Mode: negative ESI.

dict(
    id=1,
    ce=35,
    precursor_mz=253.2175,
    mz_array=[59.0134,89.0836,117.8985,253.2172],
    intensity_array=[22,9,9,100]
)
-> Ion formula probably C16H29O2-. (p = 0.79). tR 20.5 min.
Peak assignments: 253.2172 precursor | 59.0134 C2H3O2- (loss of C14H26)
Candidates for C16H30O2 [M-H]-, with the chance of each: 11Z-Tetradecenyl acetate, CCC=CCCCCCCCCCCOC(C)=O, p=25% | something else, p=75%

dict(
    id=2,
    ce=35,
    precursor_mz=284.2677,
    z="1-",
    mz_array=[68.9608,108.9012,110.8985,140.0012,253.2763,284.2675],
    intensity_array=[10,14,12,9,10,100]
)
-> Ion formula probably C18H35O2-. What was isolated is the M+1 isotope of that ion. tR 20.5 min.

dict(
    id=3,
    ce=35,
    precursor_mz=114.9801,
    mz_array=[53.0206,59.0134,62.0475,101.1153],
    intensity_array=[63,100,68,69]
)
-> Ion formula probably CH4ClO4-. This ion alone may not settle the call. Much of the strong signal is not assigned to this ion. The spectrum may be mixed. tR 20.5 min.

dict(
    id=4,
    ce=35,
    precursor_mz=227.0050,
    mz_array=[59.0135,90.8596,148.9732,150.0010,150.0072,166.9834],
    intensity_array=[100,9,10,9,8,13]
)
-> Ion formula probably C6H11O5S2-. This scan alone may not settle the call. (p = 0.69) The spectrum may be mixed. tR 20.5 min.
Peak assignments: 166.9834 C4H7O3S2- (loss of C2H4O2) | 148.9732 C4H5O2S2- (loss of C2H6O3) | 59.0135 C2H3O2- (loss of C4H8O3S2)

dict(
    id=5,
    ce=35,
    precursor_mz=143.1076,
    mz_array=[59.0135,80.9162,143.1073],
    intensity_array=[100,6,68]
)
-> Ion C8H15O2-, likely [M-H]- of C8H16O2; structure open. (p = 0.74). tR 20.5 min.
Peak assignments: 143.1073 precursor | 59.0135 C2H3O2- (loss of C6H12)
Candidates for C8H16O2 [M-H]-, with the chance of each: Hexyl acetate, CCCCCCOC(C)=O, p=25% | something else, p=75%

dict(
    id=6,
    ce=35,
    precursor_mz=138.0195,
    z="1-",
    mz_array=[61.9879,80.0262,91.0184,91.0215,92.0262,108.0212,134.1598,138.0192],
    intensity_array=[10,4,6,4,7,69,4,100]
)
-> The ion is C6H4NO3-. tR 20.5 min.

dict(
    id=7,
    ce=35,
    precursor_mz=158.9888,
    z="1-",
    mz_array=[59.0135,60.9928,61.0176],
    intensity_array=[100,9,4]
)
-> Ranked ion formulas (unconfirmed): C3H8ClO3S- 0.09. tR 20.5 min.

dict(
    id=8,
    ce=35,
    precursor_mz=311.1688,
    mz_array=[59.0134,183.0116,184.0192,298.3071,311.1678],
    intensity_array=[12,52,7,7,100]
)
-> Ion C17H27O3S-, likely [M-H]- of C17H28O3S; structure open. Class: Benzene and substituted derivatives. This scan alone may not settle the call. (p = 0.93) The spectrum may be mixed. tR 20.5 min.
Peak assignments: 311.1678 precursor | 184.0192 C8H8O3S-• | 183.0116 C8H7O3S- (loss of C9H20) | 59.0134 C2H3O2-
Candidates for C17H28O3S [M-H]-, with the chance of each: 4-undecan-3-ylbenzenesulfonic acid, CCCCCCCCC(CC)c1ccc(S(=O)(=O)O)cc1, p=12% | 4-undecan-6-ylbenzenesulfonic acid, CCCCCC(CCCCC)c1ccc(S(=O)(=O)O)cc1, p=10% | C11-LAS, CCCCCCC(CCCC)c1ccc(S(=O)(=O)O)cc1, p=6% | 4-undecan-2-ylbenzenesulfonic acid, CCCCCCCCCC(C)c1ccc(S(=O)(=O)O)cc1, p=6% | something else, p=66%

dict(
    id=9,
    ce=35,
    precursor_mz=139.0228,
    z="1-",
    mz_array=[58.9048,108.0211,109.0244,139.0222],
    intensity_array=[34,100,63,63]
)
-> The ion is C6H4NO3-. What was isolated is the M+1 isotope of that ion. tR 20.5 min.

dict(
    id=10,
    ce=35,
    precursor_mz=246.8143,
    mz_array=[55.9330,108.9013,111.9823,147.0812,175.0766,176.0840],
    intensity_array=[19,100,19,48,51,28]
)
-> Likely inorganic or metal-containing ion. This scan alone may not settle the call. (p = 0.78) The spectrum may be mixed. tR 20.5 min.

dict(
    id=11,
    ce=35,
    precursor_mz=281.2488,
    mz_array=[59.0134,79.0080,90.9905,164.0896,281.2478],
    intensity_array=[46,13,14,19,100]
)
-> Ion formula probably C18H33O2-. tR 20.5 min.

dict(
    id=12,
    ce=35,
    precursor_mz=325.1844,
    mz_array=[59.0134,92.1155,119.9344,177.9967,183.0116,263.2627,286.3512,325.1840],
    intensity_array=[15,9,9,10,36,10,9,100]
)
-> Ion C18H29O3S-, likely [M-H]- of C18H30O3S; structure open. Class: Benzene and substituted derivatives. This scan alone may not settle the call. (p = 0.93). tR 20.5 min.
Peak assignments: 325.1840 precursor | 183.0116 C8H7O3S- (loss of C10H22) | 59.0134 C2H3O2-
Candidates for C18H30O3S [M-H]-, with the chance of each: 4-dodecan-3-ylbenzenesulfonic acid, CCCCCCCCCC(CC)c1ccc(S(=O)(=O)O)cc1, p=15% | 4-dodecan-2-ylbenzenesulfonic acid, CCCCCCCCCCC(C)c1ccc(S(=O)(=O)O)cc1, p=10% | Dodecylbenzenesulfonic acid, CCCCCCCCCCCCc1ccc(S(=O)(=O)O)cc1, p=10% | 4-dodecan-4-ylbenzenesulfonic acid, CCCCCCCCC(CCC)c1ccc(S(=O)(=O)O)cc1, p=3% | 4-dodecan-5-ylbenzenesulfonic acid, CCCCCCCC(CCCC)c1ccc(S(=O)(=O)O)cc1, p=3% | something else, p=59%

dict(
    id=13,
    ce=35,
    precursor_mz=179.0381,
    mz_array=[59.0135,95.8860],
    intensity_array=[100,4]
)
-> Ion C6H11O4S-, likely [M-H]- of C6H12O4S; structure open. This scan alone may not settle the call. (p = 0.83). tR 20.6 min.
Peak assignments: 59.0135 C2H3O2- (loss of C4H8O2S)

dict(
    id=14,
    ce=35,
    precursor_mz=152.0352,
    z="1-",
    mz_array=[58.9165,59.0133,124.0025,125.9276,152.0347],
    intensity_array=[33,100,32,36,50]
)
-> Ion formula probably C7H6NO3-. tR 20.6 min.

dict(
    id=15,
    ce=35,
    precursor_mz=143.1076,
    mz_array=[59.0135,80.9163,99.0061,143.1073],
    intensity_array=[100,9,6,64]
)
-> Ion C8H15O2-, likely [M-H]- of C8H16O2; structure open. (p = 0.79). tR 20.6 min.
Peak assignments: 143.1073 precursor | 59.0135 C2H3O2- (loss of C6H12)
Candidates for C8H16O2 [M-H]-, with the chance of each: octanoate, CCCCCCCC(=O)O, p=33% | Hexyl acetate, CCCCCCOC(C)=O, p=4% | something else, p=63%

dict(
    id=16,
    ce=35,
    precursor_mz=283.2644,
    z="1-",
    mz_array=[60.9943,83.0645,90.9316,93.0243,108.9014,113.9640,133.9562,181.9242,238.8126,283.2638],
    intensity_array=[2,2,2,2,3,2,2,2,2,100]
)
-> Ion formula probably C18H35O2-. tR 20.6 min.

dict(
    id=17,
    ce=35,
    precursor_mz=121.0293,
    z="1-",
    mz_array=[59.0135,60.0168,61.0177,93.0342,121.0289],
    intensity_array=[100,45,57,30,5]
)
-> Ion C7H5O2-, likely [M-H]- of C7H6O2; structure open. tR 20.6 min.

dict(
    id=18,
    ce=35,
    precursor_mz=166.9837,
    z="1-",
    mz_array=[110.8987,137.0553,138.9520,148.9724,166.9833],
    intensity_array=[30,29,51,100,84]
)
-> Likely inorganic or metal-containing ion. (p = 0.65). tR 20.6 min.

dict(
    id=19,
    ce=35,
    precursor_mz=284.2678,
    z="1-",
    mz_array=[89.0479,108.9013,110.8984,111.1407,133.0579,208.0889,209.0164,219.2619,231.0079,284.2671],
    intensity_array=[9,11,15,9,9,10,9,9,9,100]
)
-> Ion formula probably C18H35O2-. What was isolated is the M+1 isotope of that ion. tR 20.6 min.

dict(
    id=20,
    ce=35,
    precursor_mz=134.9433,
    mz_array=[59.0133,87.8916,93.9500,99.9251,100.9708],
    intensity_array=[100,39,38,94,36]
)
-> Likely inorganic or metal-containing ion. (p = 0.65) The spectrum may be mixed. tR 20.6 min.

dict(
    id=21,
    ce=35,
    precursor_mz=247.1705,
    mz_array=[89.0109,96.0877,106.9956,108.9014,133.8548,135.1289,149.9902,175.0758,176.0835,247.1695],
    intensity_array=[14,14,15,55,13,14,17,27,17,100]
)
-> Ion formula probably C16H23O2-. This scan alone may not settle the call. The spectrum may be mixed. tR 20.6 min.

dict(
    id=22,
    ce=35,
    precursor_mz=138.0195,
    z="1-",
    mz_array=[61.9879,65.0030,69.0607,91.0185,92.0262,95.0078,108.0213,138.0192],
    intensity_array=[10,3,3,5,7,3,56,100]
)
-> The ion is C6H4NO3-. tR 20.6 min.

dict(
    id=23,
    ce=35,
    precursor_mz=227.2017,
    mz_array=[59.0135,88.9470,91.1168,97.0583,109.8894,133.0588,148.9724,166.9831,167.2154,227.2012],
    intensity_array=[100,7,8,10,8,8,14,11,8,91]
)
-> The ion is C14H27O2-. This scan alone may not settle the call. (p = 0.98). tR 20.6 min.
Peak assignments: 227.2012 precursor | 59.0135 C2H3O2- (loss of C12H24)
Candidates for C14H28O2 [M-H]-, with the chance of each: Dodecyl acetate, CCCCCCCCCCCCOC(C)=O, p=22% | something else, p=78%

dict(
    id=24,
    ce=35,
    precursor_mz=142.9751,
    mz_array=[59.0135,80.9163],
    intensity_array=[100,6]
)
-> Ion formula probably C2H4ClO5-. This ion alone may not settle the call. (p = 0.77) The spectrum may be mixed. tR 20.6 min.

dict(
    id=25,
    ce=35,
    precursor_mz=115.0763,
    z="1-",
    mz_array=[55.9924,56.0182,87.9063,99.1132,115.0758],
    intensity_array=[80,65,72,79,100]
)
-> Ion formula probably C6H11O2-. This scan alone may not settle the call. Much of the strong signal is not assigned to this ion. tR 20.6 min.

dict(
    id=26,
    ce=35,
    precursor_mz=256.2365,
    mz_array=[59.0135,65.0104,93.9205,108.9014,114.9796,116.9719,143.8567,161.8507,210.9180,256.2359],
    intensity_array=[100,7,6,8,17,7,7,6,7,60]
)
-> Ion C16H31O2-, likely [M-H]- of C16H32O2; structure open. What was isolated is the M+1 isotope of that ion. (p = 0.74). tR 20.6 min.

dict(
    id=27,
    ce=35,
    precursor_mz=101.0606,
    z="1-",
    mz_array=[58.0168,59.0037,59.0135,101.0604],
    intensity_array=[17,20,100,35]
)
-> Ion C5H9O2-, likely [M-H]- of C5H10O2; structure open. This scan alone may not settle the call. (p = 0.72). tR 20.6 min.
Peak assignments: 101.0604 precursor | 59.0135 C2H3O2- (loss of C3H6)
Candidates for C5H10O2 [M-H]-, with the chance of each: Propyl acetate, CCCOC(C)=O, p=14% | Isopropyl acetate, CC(=O)OC(C)C, p=7% | Methyl butyrate, CCCC(=O)OC, p=4% | Tetrahydrofurfuryl alcohol, OCC1CCCO1, p=4% | something else, p=71%

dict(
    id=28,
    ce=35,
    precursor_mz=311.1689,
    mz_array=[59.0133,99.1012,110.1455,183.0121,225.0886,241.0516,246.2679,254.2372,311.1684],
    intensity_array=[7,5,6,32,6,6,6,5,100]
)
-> Ion C17H27O3S-, likely [M-H]- of C17H28O3S; structure open. Class: Benzene and substituted derivatives. This scan alone may not settle the call. (p = 0.89) The spectrum may be mixed. tR 20.6 min.
Peak assignments: 311.1684 precursor | 183.0121 C8H7O3S- (loss of C9H20) | 59.0133 C2H3O2-
Candidates for C17H28O3S [M-H]-, with the chance of each: 4-undecan-3-ylbenzenesulfonic acid, CCCCCCCCC(CC)c1ccc(S(=O)(=O)O)cc1, p=5% | C11-LAS, CCCCCCC(CCCC)c1ccc(S(=O)(=O)O)cc1, p=5% | 4-undecan-4-ylbenzenesulfonic acid, CCCCCCCC(CCC)c1ccc(S(=O)(=O)O)cc1 (in silico), p=3% | 4-undecylbenzenesulfonic acid, CCCCCCCCCCCc1ccc(S(=O)(=O)O)cc1, p=3% | something else, p=84%

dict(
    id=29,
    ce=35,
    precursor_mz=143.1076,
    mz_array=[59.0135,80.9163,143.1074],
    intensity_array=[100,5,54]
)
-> Ion C8H15O2-, likely [M-H]- of C8H16O2; structure open. (p = 0.76). tR 20.6 min.
Peak assignments: 143.1074 precursor | 59.0135 C2H3O2- (loss of C6H12)
Candidates for C8H16O2 [M-H]-, with the chance of each: Hexyl acetate, CCCCCCOC(C)=O, p=25% | something else, p=75%

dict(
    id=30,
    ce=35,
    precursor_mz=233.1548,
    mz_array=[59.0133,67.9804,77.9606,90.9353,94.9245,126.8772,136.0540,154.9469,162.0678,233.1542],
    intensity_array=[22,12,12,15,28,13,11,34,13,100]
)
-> Ion formula probably C15H21O2-. tR 20.6 min.

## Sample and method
Organism or sample type: Vibrio cholerae
Acquired on: Thermo Fusion Orbitrap
Run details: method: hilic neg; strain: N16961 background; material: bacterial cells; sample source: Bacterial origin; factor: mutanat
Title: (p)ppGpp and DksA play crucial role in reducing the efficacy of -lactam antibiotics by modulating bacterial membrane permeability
